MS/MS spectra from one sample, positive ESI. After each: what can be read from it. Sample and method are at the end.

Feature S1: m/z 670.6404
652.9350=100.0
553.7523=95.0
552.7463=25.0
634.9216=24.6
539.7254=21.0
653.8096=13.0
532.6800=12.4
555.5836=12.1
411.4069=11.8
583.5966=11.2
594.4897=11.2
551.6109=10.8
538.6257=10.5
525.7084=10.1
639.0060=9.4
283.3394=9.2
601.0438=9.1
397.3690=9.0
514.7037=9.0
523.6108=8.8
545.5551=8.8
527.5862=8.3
Likely inorganic or metal-containing ion. Observed at 73.3 min.

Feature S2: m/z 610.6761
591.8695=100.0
Best ion formula, uncertain: C41H86NO+. What was isolated is the M+2 isotope of that ion. Observed at 73.4 min.

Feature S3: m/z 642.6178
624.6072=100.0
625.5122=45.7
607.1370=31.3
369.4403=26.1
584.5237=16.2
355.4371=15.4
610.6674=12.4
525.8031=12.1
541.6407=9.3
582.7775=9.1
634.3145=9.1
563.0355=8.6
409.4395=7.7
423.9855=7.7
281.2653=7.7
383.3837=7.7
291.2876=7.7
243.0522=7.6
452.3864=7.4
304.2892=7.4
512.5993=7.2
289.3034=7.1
Best ion formula, uncertain: C43H80NO2+. Observed at 73.5 min.

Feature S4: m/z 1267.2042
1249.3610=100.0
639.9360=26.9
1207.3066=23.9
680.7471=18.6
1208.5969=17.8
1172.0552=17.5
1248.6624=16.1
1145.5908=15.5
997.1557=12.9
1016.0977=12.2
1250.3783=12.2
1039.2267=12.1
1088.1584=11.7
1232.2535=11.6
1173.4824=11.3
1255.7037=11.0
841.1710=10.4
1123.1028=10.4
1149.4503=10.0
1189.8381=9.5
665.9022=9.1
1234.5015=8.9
Best ion formula, uncertain: C86H156NO4+. Another ion of the same compound would help confirm this. Some main peaks are unassigned, so the spectrum may be mixed. Observed at 73.5 min.

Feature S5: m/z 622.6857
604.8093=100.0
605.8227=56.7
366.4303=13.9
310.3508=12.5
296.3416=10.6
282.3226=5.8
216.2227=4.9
Best ion formula, uncertain: C42H88NO+. A better scan would help confirm this. Observed at 73.6 min.

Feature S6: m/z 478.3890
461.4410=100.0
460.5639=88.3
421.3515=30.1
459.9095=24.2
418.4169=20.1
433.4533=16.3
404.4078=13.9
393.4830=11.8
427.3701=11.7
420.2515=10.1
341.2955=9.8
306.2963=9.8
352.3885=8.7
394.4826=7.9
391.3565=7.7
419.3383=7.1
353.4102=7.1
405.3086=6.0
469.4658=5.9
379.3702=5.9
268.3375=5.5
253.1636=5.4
Best ion formula, uncertain: C29H52NO4+. A better scan would help confirm this. Some main peaks are unassigned, so the spectrum may be mixed. Observed at 73.6 min.

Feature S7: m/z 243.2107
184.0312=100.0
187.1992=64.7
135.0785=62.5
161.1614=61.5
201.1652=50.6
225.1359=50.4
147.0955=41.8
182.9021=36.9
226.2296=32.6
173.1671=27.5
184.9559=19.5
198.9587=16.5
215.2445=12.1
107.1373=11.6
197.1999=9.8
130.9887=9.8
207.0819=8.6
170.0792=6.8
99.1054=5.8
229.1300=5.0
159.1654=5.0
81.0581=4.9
Composition C18H27+; not identified further. A better scan would help confirm this. Some main peaks are unassigned, so the spectrum may be mixed. Observed at 73.6 min.

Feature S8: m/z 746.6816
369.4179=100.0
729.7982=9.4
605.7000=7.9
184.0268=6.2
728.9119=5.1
Best ion formula, uncertain: C51H88NO2+. A better scan would help confirm this. Some main peaks are unassigned, so the spectrum may be mixed. Observed at 73.7 min.

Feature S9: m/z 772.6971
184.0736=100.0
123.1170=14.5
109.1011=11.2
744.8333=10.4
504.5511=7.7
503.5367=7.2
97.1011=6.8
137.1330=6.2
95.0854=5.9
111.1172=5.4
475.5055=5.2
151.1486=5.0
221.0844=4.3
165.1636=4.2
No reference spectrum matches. No formula scored well. Fragments with one fitting formula: 151.1486 C11H19+, 137.1330 C10H17+, 123.1170 C9H15+, 111.1172 C8H15+, 109.1011 C8H13+, 97.1011 C7H13+, 95.0854 C7H11+. Observed at 73.7 min.

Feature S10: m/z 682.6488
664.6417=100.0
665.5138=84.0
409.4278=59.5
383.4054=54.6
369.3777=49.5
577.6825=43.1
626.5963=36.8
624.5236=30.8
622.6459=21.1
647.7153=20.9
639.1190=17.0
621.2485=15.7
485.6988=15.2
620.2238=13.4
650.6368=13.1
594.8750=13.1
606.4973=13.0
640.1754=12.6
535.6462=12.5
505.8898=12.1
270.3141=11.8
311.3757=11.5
Best ion formula, uncertain: C46H84NO2+. Observed at 73.9 min.

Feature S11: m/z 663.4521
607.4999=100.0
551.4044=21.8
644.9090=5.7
Composition C42H64O4P+; not identified further. A better scan would help confirm this. Observed at 73.9 min.

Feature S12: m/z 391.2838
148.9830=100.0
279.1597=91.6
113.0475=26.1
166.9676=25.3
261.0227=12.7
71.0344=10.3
Best ion formula, uncertain: C24H39O4+. A better scan would help confirm this. Some main peaks are unassigned, so the spectrum may be mixed. Observed at 73.9 min.

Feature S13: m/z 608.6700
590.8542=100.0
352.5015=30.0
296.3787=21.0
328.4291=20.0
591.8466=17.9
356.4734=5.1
Likely inorganic or metal-containing ion. A better scan would help confirm this. Observed at 74.1 min.

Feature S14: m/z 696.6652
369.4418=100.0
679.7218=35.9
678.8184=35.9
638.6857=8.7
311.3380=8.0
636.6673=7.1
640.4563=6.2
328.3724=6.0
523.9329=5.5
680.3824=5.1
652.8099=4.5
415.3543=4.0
Best ion formula, uncertain: C47H86NO2+. A better scan would help confirm this. Observed at 74.2 min.

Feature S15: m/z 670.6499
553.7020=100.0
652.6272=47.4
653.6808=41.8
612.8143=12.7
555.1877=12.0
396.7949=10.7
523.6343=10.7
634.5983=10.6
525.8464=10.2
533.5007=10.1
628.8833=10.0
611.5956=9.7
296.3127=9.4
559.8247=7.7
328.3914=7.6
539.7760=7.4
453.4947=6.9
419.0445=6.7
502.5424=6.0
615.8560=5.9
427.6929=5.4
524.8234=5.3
Best ion formula, uncertain: C45H84NO2+. Some main peaks are unassigned, so the spectrum may be mixed. Observed at 74.3 min.

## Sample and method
Sample origin: Homo sapiens
Acquired on: LTQ Orbitrap Velos
Material: primary lung fibroblasts
Treatment: icMERS-CoV infection
Method: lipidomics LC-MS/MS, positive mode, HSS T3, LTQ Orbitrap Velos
Time: 0 h
Project: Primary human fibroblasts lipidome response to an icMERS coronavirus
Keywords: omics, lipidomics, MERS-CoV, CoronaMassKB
